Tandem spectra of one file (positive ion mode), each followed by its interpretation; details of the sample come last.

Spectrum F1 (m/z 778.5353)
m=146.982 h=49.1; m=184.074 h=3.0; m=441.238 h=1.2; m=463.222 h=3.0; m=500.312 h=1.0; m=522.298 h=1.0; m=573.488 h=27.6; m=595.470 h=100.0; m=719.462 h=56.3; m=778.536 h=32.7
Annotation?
Ion formula probably C42H78NNaO8P+. Likely class: Glycerophospholipids. Confidence 0.51. RT = 17.7 min.
Assigned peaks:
  146.982 C2H5NaO4P+
  573.488 C37H65O4+
  719.462 C39H69NaO8P+ (loss of C3H9N)
  778.536 precursor

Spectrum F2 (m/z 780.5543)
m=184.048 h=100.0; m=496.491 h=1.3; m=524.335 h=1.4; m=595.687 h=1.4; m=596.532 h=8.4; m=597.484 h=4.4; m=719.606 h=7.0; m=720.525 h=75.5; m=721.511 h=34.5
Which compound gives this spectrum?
Ion formula probably C44H79NO8P+. A better scan would help confirm this. RT = 17.7 min

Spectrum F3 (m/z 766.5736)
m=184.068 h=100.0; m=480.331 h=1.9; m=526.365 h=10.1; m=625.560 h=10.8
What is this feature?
Ion formula C44H81NO7P+; adduct and structure open. Some main peaks are unassigned, so the spectrum may be mixed. RT = 19.8 min

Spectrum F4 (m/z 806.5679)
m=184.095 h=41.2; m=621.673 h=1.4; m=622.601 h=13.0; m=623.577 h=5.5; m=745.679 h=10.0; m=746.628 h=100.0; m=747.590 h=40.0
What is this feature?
Ion formula probably C46H81NO8P+. A better scan would help confirm this. Some main peaks are unassigned, so the spectrum may be mixed. RT = 17.7 min

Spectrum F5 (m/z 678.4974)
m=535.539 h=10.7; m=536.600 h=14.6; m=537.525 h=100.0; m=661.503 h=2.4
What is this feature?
Ion formula probably C36H71NO8P+. The selected precursor is its M+2 isotope peak. Confidence 0.57. RT = 18.2 min

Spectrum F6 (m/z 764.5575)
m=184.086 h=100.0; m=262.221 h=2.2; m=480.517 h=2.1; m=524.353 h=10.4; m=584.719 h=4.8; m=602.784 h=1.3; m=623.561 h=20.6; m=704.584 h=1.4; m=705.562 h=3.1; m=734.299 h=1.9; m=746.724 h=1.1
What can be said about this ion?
Ion formula probably C44H79NO7P+. A better scan would help confirm this. Confidence 0.70. RT = 18.5 min

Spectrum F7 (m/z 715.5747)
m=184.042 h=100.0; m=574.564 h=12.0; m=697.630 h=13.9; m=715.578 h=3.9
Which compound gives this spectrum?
Ion formula C40H80N2O6P+; adduct and structure open. A better scan would help confirm this. RT = 17.6 min

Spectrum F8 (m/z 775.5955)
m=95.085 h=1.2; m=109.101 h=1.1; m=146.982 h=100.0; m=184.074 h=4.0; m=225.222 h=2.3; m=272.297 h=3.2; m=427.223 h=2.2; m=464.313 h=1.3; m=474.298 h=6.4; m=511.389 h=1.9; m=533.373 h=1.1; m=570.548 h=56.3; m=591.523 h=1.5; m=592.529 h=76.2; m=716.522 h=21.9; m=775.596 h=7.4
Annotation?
Ion formula probably C42H84N2O8P+. A better scan would help confirm this. Confidence 0.76. RT = 19.4 min.
Assigned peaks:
  184.074 C5H15NO4P+
  474.298 C24H45NO6P+
  592.529 C37H70NO4+
  716.522 C39H75NO8P+ (loss of C3H9N)
  775.596 precursor

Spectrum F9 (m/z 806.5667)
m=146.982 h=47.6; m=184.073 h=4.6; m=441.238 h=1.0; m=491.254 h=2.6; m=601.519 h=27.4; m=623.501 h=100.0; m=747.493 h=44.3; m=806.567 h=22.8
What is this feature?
Probably PC 36:3, C44H82NO8P, as [M+Na]+. Confidence 0.83. RT = 19.7 min.
Assigned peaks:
  146.982 C2H5NaO4P+
  601.519 C39H69O4+
  747.493 C41H73NaO8P+ (loss of C3H9N)
  806.567 precursor

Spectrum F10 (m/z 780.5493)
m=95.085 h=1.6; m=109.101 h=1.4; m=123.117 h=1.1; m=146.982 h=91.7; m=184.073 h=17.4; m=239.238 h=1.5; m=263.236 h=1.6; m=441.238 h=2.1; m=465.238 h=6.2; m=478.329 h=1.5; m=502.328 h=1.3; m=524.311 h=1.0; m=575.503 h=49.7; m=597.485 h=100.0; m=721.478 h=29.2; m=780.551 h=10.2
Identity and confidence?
Ion C42H80NNaO8P+, likely [M+Na]+ of C42H80NO8P; structure open. Likely class: Glycerophospholipids. Confidence 0.83. RT = 19.2 min.
Assigned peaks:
  146.982 C2H5NaO4P+
  465.238 C23H39NaO6P+
  575.503 C37H67O4+
  721.478 C39H71NaO8P+ (loss of C3H9N)
  780.551 precursor

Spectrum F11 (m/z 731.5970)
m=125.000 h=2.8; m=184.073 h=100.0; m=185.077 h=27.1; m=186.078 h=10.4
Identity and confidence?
Ion formula probably C41H82N2O6P+. The selected precursor is its M+2 isotope peak. Confidence 0.52. RT = 18.7 min

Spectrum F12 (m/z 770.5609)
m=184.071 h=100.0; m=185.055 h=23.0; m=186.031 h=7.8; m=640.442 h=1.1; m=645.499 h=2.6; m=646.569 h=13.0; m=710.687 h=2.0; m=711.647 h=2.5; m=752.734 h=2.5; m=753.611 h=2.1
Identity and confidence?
Ion formula probably C43H79NO8P+. The selected precursor is its M+2 isotope peak. RT = 17.8 min

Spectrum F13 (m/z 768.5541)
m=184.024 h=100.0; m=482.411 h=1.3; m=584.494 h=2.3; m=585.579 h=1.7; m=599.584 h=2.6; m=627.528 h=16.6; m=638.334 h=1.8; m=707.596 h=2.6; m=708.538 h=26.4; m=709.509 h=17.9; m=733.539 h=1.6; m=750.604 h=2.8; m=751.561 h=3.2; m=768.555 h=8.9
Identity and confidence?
Ion formula probably C43H79NO8P+. A better scan would help confirm this. Confidence 0.71. RT = 17.9 min.
Assigned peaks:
  184.024 C7H6NO5+
  768.555 precursor

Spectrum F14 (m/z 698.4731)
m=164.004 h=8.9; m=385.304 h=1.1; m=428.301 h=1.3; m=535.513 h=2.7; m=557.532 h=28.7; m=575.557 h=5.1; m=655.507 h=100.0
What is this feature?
Ion formula C36H70NNaO8P+; adduct and structure open. A better scan would help confirm this. Some main peaks are unassigned, so the spectrum may be mixed. RT = 18.2 min

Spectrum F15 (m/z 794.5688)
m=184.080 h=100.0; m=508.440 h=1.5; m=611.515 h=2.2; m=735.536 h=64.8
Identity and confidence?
Ion formula probably C45H81NO8P+. A better scan would help confirm this. RT = 18.0 min

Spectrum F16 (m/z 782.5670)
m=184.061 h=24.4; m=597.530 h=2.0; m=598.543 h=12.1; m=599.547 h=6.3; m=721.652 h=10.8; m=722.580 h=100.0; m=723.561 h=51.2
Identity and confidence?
Ion formula probably C44H81NO8P+. A better scan would help confirm this. RT = 19.1 min

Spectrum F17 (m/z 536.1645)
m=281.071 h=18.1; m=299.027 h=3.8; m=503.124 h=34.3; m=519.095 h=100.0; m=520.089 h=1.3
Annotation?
Reads as siloxane background ion. A better scan would help confirm this. Confidence 0.93. RT = 18.8 min

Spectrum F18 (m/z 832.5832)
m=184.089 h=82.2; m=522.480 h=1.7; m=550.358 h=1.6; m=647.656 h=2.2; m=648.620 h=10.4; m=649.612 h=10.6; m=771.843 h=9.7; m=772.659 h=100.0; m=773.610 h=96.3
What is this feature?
Ion formula probably C48H83NO8P+. A better scan would help confirm this. RT = 18.9 min

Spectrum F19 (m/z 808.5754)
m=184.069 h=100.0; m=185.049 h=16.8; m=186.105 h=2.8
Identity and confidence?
Ion formula C46H81NO8P+; adduct and structure open. The selected precursor is its M+2 isotope peak. RT = 18.4 min

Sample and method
Mass spectrometer: LTQ Velos ETD
Run type: pooled QC
Method: LC-MS/MS lipidomics positive mode
Dataset: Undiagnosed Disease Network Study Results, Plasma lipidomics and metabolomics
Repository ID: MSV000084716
